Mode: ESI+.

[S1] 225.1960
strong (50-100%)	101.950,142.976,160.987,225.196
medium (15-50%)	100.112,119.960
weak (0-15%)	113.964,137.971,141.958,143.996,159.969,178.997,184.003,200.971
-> Composition C13H25N2O+; not identified further. Much of the strong signal is not assigned to this ion. It comes off at 1083 s.

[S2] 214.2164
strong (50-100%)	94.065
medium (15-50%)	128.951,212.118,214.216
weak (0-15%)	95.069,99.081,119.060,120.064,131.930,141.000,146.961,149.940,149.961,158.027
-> Ion formula probably C13H28NO+. It comes off at 1083 s.

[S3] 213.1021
strong (50-100%)	94.065 [C6H8N+ loss of C7H5NO]
medium (15-50%)	119.060 [C7H7N2+ loss of C6H6O],128.951,195.091 [C13H11N2+ loss of H2O],213.102 [precursor]
weak (0-15%)	95.069,99.081,120.064,128.143,131.930,141.000,146.961,149.961,158.027
-> [M+H]+ of C13H12N2O, probably 1,3-Diphenylurea, O=C(Nc1ccccc1)Nc1ccccc1. It comes off at 1084 s.
Chance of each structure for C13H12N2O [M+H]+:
  1,3-Diphenylurea, O=C(Nc1ccccc1)Nc1ccccc1, p=0.73
  none of these, p=0.27

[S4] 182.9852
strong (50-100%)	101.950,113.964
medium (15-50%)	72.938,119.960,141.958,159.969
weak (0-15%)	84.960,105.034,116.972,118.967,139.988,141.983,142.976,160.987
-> Likely inorganic or metal-containing ion. It comes off at 1084 s.

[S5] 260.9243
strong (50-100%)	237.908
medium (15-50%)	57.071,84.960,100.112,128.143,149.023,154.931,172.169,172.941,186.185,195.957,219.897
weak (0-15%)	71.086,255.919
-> Formula: undetermined. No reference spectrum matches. It comes off at 1084 s.

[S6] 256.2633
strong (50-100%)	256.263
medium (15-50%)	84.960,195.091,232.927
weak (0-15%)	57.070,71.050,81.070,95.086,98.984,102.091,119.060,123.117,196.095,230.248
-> Composition C16H34NO+; not identified further. It comes off at 1084 s.

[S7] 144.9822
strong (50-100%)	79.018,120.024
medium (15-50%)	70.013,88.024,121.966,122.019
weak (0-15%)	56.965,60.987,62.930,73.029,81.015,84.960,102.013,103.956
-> Neutral losses: C2H4O2 to 84.960. Formula: undetermined. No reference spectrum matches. It comes off at 1084 s.

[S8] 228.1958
strong (50-100%)	95.086 [C7H11+ loss of C6H15NO2],99.081 [C6H11O+ loss of C7H15NO],105.943,109.102 [C8H13+ loss of C5H13NO2],163.940
medium (15-50%)	69.070 [C5H9+ loss of C8H17NO2],81.070 [C6H9+ loss of C7H17NO2],83.086 [C6H11+ loss of C7H15NO2],97.101 [C7H13+ loss of C6H13NO2],128.950,164.980,181.950,226.199,228.197 [precursor]
-> Composition C13H26NO2+; not identified further. It comes off at 1085 s.

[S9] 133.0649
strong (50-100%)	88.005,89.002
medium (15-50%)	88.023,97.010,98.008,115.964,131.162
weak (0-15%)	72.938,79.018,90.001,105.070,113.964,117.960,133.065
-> Ion formula probably C9H9O+. The call may need more than this one scan. Much of the strong signal is not assigned to this ion. It comes off at 1085 s.

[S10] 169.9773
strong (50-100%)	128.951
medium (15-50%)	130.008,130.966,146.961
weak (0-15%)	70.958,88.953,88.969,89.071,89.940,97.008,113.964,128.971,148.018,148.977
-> Likely inorganic or metal-containing ion. It comes off at 1087 s.

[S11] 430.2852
strong (50-100%)	212.118 [C13H14N3+],219.174 [C15H23O+]
medium (15-50%)	220.177
weak (0-15%)	89.060,94.065,98.984,119.060,203.144,213.121,430.285 [precursor]
-> Ion formula probably C28H36N3O+. It comes off at 1087 s.
Chance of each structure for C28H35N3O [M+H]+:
  CC(C)(C)c1cc(CNC(=Nc2ccccc2)Nc2ccccc2)cc(C(C)(C)C)c1O (in silico), p=0.13
  none of these, p=0.87

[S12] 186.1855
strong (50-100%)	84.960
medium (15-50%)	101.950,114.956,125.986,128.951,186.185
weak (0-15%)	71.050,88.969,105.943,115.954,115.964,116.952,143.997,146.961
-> Ion formula probably C11H24NO+. The call may need more than this one scan. Much of the strong signal is not assigned to this ion. It comes off at 1087 s.

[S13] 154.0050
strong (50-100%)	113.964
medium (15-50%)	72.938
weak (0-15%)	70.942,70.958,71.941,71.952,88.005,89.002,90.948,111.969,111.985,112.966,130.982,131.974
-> Likely inorganic or metal-containing ion. It comes off at 1087 s.

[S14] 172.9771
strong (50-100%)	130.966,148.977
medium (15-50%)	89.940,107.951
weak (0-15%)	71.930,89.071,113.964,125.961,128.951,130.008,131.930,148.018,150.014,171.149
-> Likely inorganic or metal-containing ion. It comes off at 1087 s.

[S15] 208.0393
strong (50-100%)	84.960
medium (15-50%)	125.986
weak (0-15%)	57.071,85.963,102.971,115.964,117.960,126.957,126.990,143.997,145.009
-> Likely inorganic or metal-containing ion. It comes off at 1089 s.

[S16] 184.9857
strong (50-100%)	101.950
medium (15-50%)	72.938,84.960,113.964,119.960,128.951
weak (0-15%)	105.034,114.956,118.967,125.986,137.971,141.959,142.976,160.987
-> Likely inorganic or metal-containing ion. It comes off at 1089 s.

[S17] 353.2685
strong (50-100%)	81.070 [C6H9+],157.064 [C11H9O+ loss of C10H28O3],253.158,261.221 [C18H29O+ loss of C3H8O3]
medium (15-50%)	67.055 [C5H7+],93.070 [C7H9+],95.086 [C7H11+],107.086 [C8H11+],109.101 [C8H13+],121.101 [C9H13+],123.117 [C9H15+],135.117 [C10H15+],147.117 [C11H15+],149.133 [C11H17+]
-> Composition C21H37O4+; not identified further. It comes off at 1090 s.

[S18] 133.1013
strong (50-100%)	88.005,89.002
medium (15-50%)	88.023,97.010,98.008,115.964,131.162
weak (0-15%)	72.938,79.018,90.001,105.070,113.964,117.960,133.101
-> Ion formula probably C10H13+. The call may need more than this one scan. Much of the strong signal is not assigned to this ion. It comes off at 1091 s.

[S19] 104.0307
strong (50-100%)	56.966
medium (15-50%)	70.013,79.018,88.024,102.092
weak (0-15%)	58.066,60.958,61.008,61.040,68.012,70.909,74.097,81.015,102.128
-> Formula: undetermined. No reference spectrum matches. It comes off at 1093 s.

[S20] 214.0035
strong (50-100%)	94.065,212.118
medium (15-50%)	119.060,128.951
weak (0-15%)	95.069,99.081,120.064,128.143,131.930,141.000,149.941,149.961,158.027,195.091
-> Formula: undetermined. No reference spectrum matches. It comes off at 1094 s.

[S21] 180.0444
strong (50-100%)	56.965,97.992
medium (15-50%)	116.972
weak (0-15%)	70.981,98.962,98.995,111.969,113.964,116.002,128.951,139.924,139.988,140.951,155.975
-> Probably not a sample metabolite as such: calcium adduct ion, CaC6H10N3O+. It comes off at 1095 s.

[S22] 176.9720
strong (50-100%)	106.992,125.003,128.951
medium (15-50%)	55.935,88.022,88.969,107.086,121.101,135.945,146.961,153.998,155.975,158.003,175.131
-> Neutral losses: CH2O to 146.961. Formula: undetermined. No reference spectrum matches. It comes off at 1095 s.

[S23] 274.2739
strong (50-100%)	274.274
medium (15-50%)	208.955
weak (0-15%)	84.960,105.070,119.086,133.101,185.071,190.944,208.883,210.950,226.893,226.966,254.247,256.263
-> Composition C16H36NO2+; not identified further. It comes off at 1095 s.

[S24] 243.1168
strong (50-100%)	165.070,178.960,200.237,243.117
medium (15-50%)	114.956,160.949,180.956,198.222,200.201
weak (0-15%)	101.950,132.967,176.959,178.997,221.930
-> Composition C19H15+; not identified further. This scan alone may not settle the call. Much of the strong signal is not assigned to this ion. It comes off at 1096 s.

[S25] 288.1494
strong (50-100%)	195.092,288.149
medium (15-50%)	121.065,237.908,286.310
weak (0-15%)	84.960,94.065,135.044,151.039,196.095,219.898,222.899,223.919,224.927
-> Likely formula C19H17N3 ([M+H]+, ion C19H18N3+). It comes off at 1098 s.

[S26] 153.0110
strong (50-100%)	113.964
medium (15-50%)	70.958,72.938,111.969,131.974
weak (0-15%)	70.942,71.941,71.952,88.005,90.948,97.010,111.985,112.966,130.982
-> Likely inorganic or metal-containing ion. It comes off at 1099 s.

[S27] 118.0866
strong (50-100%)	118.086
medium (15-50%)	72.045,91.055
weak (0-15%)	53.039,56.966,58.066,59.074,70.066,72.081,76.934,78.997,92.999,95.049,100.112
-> Ion formula probably C5H12NO2+. It comes off at 1100 s.

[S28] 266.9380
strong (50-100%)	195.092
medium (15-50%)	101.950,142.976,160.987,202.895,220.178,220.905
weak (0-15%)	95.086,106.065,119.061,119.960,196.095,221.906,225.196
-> Formula: undetermined. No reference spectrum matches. It comes off at 1101 s.

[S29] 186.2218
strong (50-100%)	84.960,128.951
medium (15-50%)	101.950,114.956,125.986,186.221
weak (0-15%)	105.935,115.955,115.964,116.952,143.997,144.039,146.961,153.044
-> Likely inorganic or metal-containing ion. It comes off at 1101 s.

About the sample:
Source: Nelumbo nucifera
MS platform: Q Exactive
Study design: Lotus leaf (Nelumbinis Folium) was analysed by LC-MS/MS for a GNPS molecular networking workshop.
Method: Q Exactive
Material: leaf
Project: Workshop molecular network
